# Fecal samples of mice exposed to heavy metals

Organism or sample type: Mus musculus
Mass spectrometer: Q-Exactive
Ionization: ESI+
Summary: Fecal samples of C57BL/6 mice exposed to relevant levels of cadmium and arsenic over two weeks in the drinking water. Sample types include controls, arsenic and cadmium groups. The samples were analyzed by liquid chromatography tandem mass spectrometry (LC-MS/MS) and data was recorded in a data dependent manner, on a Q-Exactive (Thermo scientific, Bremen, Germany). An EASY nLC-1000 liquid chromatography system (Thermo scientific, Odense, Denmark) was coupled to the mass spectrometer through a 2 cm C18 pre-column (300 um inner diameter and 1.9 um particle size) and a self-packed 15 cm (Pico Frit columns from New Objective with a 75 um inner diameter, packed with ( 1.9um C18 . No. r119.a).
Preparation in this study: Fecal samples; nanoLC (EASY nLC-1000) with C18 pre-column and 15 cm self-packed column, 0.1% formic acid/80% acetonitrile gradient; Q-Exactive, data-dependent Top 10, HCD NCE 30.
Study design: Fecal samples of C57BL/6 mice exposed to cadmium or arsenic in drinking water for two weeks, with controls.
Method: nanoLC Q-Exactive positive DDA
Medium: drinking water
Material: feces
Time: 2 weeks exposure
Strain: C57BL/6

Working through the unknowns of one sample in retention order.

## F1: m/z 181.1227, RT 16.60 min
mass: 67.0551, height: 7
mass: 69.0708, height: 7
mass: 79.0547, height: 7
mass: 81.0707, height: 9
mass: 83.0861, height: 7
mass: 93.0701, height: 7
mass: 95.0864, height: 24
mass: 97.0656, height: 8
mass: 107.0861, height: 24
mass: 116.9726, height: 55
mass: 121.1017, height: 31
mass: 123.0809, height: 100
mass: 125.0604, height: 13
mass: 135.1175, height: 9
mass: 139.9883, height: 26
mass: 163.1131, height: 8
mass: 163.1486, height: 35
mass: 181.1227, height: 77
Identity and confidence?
Ion C11H17O2+, likely [M+H]+ of C11H16O2; structure open.
Chance of each structure for C11H16O2 [M+H]+: Dihydroactinidiolide, CC1(C)CCCC2(C)OC(=O)C=C12 (18%); none of these (82%)
Peaks: 181.1227 = C11H17O2+ (precursor); 163.1131 = C11H15O+; 135.1175 = C10H15+; 125.0604 = C7H9O2+; 123.0809 = C8H11O+; 121.1017 = C9H13+; 107.0861 = C8H11+; 97.0656 = C6H9O+; 95.0864 = C7H11+; 93.0701 = C7H9+; 83.0861 = C6H11+; 81.0707 = C6H9+; 79.0547 = C6H7+; 69.0708 = C5H9+; 67.0551 = C5H7+

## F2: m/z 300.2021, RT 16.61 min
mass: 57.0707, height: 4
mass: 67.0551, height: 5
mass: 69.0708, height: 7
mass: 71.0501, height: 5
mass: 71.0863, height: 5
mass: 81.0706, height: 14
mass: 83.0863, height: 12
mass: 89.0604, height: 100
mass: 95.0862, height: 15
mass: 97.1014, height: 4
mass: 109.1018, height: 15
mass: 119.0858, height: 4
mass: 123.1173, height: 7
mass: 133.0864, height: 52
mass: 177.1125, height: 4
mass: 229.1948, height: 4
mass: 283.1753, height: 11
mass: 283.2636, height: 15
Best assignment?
[M+NH4]+ of C12H26O7, probably Hexaethylene glycol, OCCOCCOCCOCCOCCOCCO. Likely class: Organooxygen compounds.
Chance of each structure for C12H26O7 [M+NH4]+: Hexaethylene glycol, OCCOCCOCCOCCOCCOCCO (89%); none of these (11%)
Peaks: 283.1753 = C12H27O7+; 133.0864 = C6H13O3+; 123.1173 = C9H15+; 109.1018 = C8H13+; 97.1014 = C7H13+; 95.0862 = C7H11+; 89.0604 = C4H9O2+; 83.0863 = C6H11+; 81.0706 = C6H9+; 71.0863 = C5H11+; 71.0501 = C4H7O+; 69.0708 = C5H9+; 67.0551 = C5H7+

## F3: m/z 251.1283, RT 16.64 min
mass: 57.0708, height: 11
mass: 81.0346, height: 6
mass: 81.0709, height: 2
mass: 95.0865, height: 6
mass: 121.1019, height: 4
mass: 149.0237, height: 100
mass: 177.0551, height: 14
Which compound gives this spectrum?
Ion C14H19O4+, likely [M+H]+ of C14H18O4; structure open. Likely class: Benzene and substituted derivatives.
Chance of each structure for C14H18O4 [M+H]+: 2-O-butyl 1-O-ethyl benzene-1,2-dicarboxylate, CCCCOC(=O)c1ccccc1C(=O)OCC (7%); 1-O-ethyl 2-O-(2-methylpropyl) benzene-1,2-dicarboxylate, CCOC(=O)c1ccccc1C(=O)OCC(C)C (4%); none of these (89%)
Peaks: 177.0551 = C10H9O3+; 149.0237 = C8H5O3+; 95.0865 = C7H11+; 81.0346 = C5H5O+; 57.0708 = C4H9+

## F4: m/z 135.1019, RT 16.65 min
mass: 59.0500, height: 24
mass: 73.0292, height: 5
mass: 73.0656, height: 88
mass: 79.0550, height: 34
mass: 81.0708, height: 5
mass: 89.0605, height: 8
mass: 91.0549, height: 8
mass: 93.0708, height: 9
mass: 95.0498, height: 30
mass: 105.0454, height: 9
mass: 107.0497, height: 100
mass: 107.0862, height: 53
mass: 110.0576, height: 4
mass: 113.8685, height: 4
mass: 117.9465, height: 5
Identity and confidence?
Composition C6H15O3+; not identified further.

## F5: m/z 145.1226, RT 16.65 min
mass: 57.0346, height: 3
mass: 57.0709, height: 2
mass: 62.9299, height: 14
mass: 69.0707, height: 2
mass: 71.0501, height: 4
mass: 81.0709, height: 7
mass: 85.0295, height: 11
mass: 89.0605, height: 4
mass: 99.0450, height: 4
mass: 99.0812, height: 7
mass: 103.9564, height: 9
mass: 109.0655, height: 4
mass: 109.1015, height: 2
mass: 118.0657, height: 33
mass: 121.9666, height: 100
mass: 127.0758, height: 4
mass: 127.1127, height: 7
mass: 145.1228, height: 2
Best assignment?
Ion C8H17O2+, likely [M+H]+ of C8H16O2; structure open. Some main peaks are unassigned, so the spectrum may be mixed.

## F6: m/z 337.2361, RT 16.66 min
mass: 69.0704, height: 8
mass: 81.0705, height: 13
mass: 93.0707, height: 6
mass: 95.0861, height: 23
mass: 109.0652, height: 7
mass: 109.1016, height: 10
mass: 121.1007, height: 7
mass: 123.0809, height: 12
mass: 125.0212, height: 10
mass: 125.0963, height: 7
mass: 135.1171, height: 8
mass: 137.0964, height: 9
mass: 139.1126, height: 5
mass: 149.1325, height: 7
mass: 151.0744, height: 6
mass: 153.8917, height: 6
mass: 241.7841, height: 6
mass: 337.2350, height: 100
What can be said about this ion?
Fragments with one fitting formula: 149.1325 C11H17+, 139.1126 C9H15O+, 135.1171 C10H15+, 109.1016 C8H13+, 95.0861 C7H11+, 93.0707 C7H9+, 81.0705 C6H9+, 69.0704 C5H9+.

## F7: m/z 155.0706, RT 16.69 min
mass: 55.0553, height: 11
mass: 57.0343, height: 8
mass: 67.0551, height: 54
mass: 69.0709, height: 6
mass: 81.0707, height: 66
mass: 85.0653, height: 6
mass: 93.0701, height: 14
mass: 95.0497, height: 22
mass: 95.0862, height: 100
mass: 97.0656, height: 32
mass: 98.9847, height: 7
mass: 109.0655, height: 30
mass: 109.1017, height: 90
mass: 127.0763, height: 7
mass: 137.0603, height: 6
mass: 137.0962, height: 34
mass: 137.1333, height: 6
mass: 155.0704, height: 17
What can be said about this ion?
Ion C8H11O3+, likely [M+H]+ of C8H10O3; structure open.
Peaks: 155.0704 = C8H11O3+ (precursor); 137.0603 = C8H9O2+; 127.0763 = C7H11O2+; 109.0655 = C7H9O+; 97.0656 = C6H9O+; 95.0497 = C6H7O+; 93.0701 = C7H9+; 85.0653 = C5H9O+; 81.0707 = C6H9+; 69.0709 = C5H9+; 67.0551 = C5H7+; 57.0343 = C3H5O+; 55.0553 = C4H7+

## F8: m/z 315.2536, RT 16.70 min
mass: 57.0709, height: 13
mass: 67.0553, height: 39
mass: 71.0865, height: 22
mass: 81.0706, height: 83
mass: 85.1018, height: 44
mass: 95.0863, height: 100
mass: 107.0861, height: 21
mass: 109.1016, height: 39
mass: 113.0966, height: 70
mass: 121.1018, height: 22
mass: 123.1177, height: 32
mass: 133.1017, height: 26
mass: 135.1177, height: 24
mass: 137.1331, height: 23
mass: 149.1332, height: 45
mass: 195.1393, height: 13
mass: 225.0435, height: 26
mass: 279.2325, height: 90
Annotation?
Ion C18H35O4+, likely [M+H]+ of C18H34O4; structure open. Likely class: Fatty Acyls.
Peaks: 279.2325 = C18H31O2+; 149.1332 = C11H17+; 137.1331 = C10H17+; 135.1177 = C10H15+; 133.1017 = C10H13+; 123.1177 = C9H15+; 121.1018 = C9H13+; 113.0966 = C7H13O+; 109.1016 = C8H13+; 107.0861 = C8H11+; 95.0863 = C7H11+; 85.1018 = C6H13+; 81.0706 = C6H9+; 71.0865 = C5H11+; 67.0553 = C5H7+; 57.0709 = C4H9+

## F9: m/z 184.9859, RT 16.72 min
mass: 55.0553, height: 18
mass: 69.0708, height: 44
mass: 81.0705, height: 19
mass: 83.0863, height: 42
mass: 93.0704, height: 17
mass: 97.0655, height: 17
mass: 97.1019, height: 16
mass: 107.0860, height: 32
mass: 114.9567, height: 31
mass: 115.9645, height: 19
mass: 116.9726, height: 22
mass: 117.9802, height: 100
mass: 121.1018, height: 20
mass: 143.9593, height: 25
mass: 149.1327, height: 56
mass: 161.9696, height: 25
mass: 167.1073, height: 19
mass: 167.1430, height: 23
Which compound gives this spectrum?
No confident match or formula.

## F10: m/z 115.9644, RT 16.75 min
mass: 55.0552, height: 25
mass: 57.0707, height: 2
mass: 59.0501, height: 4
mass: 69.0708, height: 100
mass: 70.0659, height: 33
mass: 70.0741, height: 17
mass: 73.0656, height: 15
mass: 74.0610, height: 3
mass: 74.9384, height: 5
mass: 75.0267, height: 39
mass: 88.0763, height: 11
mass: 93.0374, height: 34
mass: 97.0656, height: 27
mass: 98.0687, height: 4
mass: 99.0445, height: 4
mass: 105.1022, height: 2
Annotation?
No annotation.

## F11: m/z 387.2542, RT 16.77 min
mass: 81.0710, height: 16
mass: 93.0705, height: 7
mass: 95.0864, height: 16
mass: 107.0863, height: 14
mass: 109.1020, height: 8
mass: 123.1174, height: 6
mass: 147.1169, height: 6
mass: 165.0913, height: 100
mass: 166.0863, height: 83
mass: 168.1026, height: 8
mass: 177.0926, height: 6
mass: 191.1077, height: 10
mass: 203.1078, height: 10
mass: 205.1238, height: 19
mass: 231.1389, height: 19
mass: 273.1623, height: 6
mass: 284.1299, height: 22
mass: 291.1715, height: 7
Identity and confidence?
Ion C24H35O4+, likely [M+H]+ of C24H34O4; structure open. Likely class: Steroids and steroid derivatives. A better scan would help confirm this.
Peaks: 231.1389 = C15H19O2+; 205.1238 = C13H17O2+; 203.1078 = C13H15O2+; 191.1077 = C12H15O2+; 177.0926 = C11H13O2+; 165.0913 = C10H13O2+; 147.1169 = C11H15+; 123.1174 = C9H15+; 109.1020 = C8H13+; 107.0863 = C8H11+; 95.0864 = C7H11+; 93.0705 = C7H9+; 81.0710 = C6H9+

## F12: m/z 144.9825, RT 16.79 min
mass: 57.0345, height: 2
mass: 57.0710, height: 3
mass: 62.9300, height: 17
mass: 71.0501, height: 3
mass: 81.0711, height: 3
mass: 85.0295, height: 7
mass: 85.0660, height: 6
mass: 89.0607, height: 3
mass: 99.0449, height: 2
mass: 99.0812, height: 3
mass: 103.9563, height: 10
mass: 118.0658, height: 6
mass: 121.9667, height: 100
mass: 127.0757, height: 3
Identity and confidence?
Tentative composition C5H2N2NaS+. The call may need more than this one scan. Some main peaks are unassigned, so the spectrum may be mixed.

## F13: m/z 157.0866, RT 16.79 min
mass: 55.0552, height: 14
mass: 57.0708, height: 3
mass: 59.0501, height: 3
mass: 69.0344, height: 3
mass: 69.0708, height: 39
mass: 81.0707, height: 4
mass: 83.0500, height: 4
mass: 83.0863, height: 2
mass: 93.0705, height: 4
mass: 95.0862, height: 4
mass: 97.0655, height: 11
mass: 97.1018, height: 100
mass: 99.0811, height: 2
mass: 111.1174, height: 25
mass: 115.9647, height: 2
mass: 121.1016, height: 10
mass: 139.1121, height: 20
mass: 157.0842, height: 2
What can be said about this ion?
Ion C8H13O3+, likely [M+H]+ of C8H12O3; structure open.
Peaks: 97.0655 = C6H9O+; 95.0862 = C7H11+; 93.0705 = C7H9+; 83.0500 = C5H7O+; 69.0708 = C5H9+; 55.0552 = C4H7+

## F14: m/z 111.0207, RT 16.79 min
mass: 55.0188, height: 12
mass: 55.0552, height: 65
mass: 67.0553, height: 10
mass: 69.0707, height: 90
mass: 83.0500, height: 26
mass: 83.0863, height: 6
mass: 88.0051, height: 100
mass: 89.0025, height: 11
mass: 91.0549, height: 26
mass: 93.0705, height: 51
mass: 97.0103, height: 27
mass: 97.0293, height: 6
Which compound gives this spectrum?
Fragments with one fitting formula: 55.0188 C3H3O+.

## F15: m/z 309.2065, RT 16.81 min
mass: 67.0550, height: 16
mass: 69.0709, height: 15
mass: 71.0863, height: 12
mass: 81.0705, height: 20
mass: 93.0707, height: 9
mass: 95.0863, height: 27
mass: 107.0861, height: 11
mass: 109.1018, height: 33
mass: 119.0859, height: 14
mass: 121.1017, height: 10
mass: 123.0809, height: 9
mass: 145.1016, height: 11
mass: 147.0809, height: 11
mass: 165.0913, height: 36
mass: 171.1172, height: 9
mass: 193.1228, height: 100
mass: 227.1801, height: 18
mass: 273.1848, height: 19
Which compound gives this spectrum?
A weak lead: FA 18:4;O2, C18H28O4, [M+H]+.
Peaks: 273.1848 = C18H25O2+; 227.1801 = C17H23+; 193.1228 = C12H17O2+; 165.0913 = C10H13O2+; 147.0809 = C10H11O+; 145.1016 = C11H13+; 123.0809 = C8H11O+; 121.1017 = C9H13+; 119.0859 = C9H11+; 109.1018 = C8H13+; 107.0861 = C8H11+; 95.0863 = C7H11+; 93.0707 = C7H9+; 81.0705 = C6H9+; 71.0863 = C5H11+; 69.0709 = C5H9+; 67.0550 = C5H7+

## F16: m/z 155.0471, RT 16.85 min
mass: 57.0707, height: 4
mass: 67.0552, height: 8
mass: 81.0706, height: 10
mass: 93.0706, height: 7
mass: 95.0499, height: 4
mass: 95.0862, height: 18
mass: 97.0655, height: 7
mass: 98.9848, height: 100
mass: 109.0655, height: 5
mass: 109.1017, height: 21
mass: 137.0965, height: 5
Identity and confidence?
Neutral losses: C4H8 to 98.9848. Fragments with one fitting formula: 67.0552 C5H7+. Ranked ion formulas (unconfirmed): C4H12O4P+ (27% of fragment height).

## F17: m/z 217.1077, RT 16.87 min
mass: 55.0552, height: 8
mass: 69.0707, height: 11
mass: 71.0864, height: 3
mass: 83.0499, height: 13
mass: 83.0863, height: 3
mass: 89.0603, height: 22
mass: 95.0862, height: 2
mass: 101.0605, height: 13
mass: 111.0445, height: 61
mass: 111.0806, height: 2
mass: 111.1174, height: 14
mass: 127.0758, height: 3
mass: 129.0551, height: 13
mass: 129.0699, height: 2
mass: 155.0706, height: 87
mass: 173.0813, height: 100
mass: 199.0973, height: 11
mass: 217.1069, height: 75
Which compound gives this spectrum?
[M+H]+ of C10H16O5; best candidate, uncertain: Lactone G (AA-DEG), O=C1CCCCC(=O)OCCOCCO1.
Chance of each structure: Lactone G (AA-DEG), O=C1CCCCC(=O)OCCOCCO1 as [M+H]+ (66%); bis(2-hydroxyethyl) hexanedioate, O=C(CCCCC(=O)OCCO)OCCO as [M+H-H2O]+ (7%); 6-[2-(2-hydroxyethoxy)ethoxy]-6-oxohexanoic acid, O=C(O)CCCCC(=O)OCCOCCO as [M+H-H2O]+ (6%); none of these (21%)
Peaks: 217.1069 = C10H17O5+ (precursor); 199.0973 = C10H15O4+; 173.0813 = C8H13O4+; 155.0706 = C8H11O3+; 129.0551 = C6H9O3+; 111.1174 = C8H15+; 111.0445 = C6H7O2+; 101.0605 = C5H9O2+; 89.0603 = C4H9O2+; 83.0499 = C5H7O+; 69.0707 = C5H9+; 55.0552 = C4H7+

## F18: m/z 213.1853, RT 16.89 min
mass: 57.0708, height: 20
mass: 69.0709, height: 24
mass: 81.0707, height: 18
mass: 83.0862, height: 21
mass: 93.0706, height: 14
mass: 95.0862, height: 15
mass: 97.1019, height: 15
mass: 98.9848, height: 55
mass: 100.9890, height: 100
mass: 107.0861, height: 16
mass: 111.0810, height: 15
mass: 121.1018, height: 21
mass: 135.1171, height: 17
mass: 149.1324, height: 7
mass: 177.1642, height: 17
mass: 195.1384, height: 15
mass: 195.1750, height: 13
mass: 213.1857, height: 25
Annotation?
Ion C13H25O2+, likely [M+H]+ of C13H24O2; structure open.
Peaks: 213.1857 = C13H25O2+ (precursor); 195.1750 = C13H23O+; 177.1642 = C13H21+; 149.1324 = C11H17+; 135.1171 = C10H15+; 111.0810 = C7H11O+; 107.0861 = C8H11+; 97.1019 = C7H13+; 95.0862 = C7H11+; 93.0706 = C7H9+; 83.0862 = C6H11+; 81.0707 = C6H9+; 69.0709 = C5H9+; 57.0708 = C4H9+

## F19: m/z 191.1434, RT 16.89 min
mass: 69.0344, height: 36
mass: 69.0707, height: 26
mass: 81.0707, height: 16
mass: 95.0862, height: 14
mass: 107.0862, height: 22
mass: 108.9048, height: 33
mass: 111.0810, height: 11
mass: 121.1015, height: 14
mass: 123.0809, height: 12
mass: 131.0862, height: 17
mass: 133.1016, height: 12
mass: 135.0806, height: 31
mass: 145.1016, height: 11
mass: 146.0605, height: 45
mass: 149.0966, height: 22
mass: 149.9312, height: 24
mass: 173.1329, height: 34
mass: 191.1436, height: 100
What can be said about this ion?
Ion C13H19O+, likely [M+H]+ of C13H18O; structure open.
Chance of each structure for C13H18O [M+H]+: Damascenone, CC=CC(=O)C1=C(C)C=CCC1(C)C (17%); 4-[(E)-but-2-enylidene]-3,5,5-trimethylcyclohex-2-en-1-one, CC=CC=C1C(C)=CC(=O)CC1(C)C (14%); 4,8,8a-trimethyl-1,4a,5,6-tetrahydronaphthalen-2-one, CC1=CC(=O)CC2(C)C(C)=CCCC12 (5%); none of these (64%)
Peaks: 191.1436 = C13H19O+ (precursor); 173.1329 = C13H17+; 149.0966 = C10H13O+; 145.1016 = C11H13+; 135.0806 = C9H11O+; 133.1016 = C10H13+; 131.0862 = C10H11+; 123.0809 = C8H11O+; 121.1015 = C9H13+; 111.0810 = C7H11O+; 107.0862 = C8H11+; 95.0862 = C7H11+; 81.0707 = C6H9+; 69.0707 = C5H9+; 69.0344 = C4H5O+

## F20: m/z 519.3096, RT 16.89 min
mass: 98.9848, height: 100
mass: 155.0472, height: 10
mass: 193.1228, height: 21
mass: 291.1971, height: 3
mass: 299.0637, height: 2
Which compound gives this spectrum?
Tentative composition C26H48O8P+.
Peaks: 193.1228 = C12H17O2+; 155.0472 = C4H12O4P+; 98.9848 = H4O4P+

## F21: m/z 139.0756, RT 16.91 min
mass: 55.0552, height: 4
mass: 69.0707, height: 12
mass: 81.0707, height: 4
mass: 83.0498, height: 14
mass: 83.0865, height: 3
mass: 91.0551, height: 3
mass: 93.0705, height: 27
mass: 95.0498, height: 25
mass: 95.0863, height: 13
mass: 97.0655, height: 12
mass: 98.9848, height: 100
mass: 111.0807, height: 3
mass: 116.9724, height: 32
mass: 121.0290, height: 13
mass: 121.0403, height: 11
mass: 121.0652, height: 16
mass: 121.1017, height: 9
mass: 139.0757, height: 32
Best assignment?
Ion C8H11O2+, likely [M+H]+ of C8H10O2; structure open.

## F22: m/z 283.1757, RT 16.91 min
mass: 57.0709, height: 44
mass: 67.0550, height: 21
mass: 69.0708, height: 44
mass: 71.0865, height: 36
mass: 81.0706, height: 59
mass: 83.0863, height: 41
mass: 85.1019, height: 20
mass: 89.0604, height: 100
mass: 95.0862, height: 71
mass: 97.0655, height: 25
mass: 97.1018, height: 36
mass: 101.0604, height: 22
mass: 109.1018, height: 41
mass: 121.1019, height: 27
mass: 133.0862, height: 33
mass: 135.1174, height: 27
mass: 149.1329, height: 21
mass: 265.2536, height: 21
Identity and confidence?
Ion C12H27O7+, likely [M+H]+ of C12H26O7; structure open.
Chance of each structure for C12H26O7 [M+H]+: Hexaethylene glycol, OCCOCCOCCOCCOCCOCCO (29%); none of these (71%)
Peaks: 149.1329 = C11H17+; 135.1174 = C10H15+; 133.0862 = C6H13O3+; 121.1019 = C9H13+; 109.1018 = C8H13+; 101.0604 = C5H9O2+; 97.1018 = C7H13+; 97.0655 = C6H9O+; 95.0862 = C7H11+; 89.0604 = C4H9O2+; 85.1019 = C6H13+; 83.0863 = C6H11+; 81.0706 = C6H9+; 71.0865 = C5H11+; 69.0708 = C5H9+; 67.0550 = C5H7+; 57.0709 = C4H9+

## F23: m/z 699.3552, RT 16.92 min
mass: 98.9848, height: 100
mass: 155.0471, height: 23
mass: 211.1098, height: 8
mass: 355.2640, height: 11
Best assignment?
Ranked ion formulas (unconfirmed): C33H56NaO14+ (100% of fragment height).

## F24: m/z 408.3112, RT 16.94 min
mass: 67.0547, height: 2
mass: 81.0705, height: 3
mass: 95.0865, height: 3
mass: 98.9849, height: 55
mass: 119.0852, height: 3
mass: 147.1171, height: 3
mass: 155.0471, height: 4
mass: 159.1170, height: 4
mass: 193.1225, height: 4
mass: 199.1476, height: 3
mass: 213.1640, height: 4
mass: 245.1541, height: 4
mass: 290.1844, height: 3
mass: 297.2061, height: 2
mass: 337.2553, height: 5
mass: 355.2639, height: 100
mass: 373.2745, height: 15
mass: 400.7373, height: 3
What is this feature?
Ion C24H42NO4+, likely [M+NH4]+ of C24H38O4; structure open. Likely class: Steroids and steroid derivatives.
Chance of each structure for C24H38O4 [M+NH4]+: 7alpha-hydroxy-3-oxo-5beta-cholan-24-oate, CC(CCC(=O)O)C1CCC2C3C(O)CC4CC(=O)CCC4(C)C3CCC12C (39%); 3a,7k-chenodeoxy-cholic-acid, CC(CCC(=O)O)C1CCC2C3C(=O)CC4CC(O)CCC4(C)C3CCC12C (19%); 12alpha-hydroxy-3-oxo-5beta-cholan-24-oate, CC(CCC(=O)O)C1CCC2C3CCC4CC(=O)CCC4(C)C3CC(O)C12C (8%); 12-Ketolithocholic acid, CC(CCC(=O)O)C1CCC2C3CCC4CC(O)CCC4(C)C3CC(=O)C12C (4%); none of these (30%)
Peaks: 373.2745 = C24H37O3+; 355.2639 = C24H35O2+; 337.2553 = C24H33O+; 193.1225 = C12H17O2+

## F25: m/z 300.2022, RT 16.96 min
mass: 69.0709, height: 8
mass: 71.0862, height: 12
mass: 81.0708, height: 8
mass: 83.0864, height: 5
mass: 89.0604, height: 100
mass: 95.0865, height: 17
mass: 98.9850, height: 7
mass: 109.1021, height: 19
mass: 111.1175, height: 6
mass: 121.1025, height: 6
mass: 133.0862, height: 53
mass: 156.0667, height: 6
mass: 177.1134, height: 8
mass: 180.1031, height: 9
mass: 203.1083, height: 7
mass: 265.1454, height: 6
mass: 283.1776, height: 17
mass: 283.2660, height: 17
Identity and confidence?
[M+NH4]+ of C12H26O7, probably Hexaethylene glycol, OCCOCCOCCOCCOCCOCCO. Likely class: Organooxygen compounds.
Chance of each structure for C12H26O7 [M+NH4]+: Hexaethylene glycol, OCCOCCOCCOCCOCCOCCO (88%); none of these (12%)
Peaks: 283.1776 = C12H27O7+; 156.0667 = C7H10NO3+; 133.0862 = C6H13O3+; 121.1025 = C9H13+; 111.1175 = C8H15+; 109.1021 = C8H13+; 95.0865 = C7H11+; 89.0604 = C4H9O2+; 83.0864 = C6H11+; 81.0708 = C6H9+; 71.0862 = C5H11+; 69.0709 = C5H9+
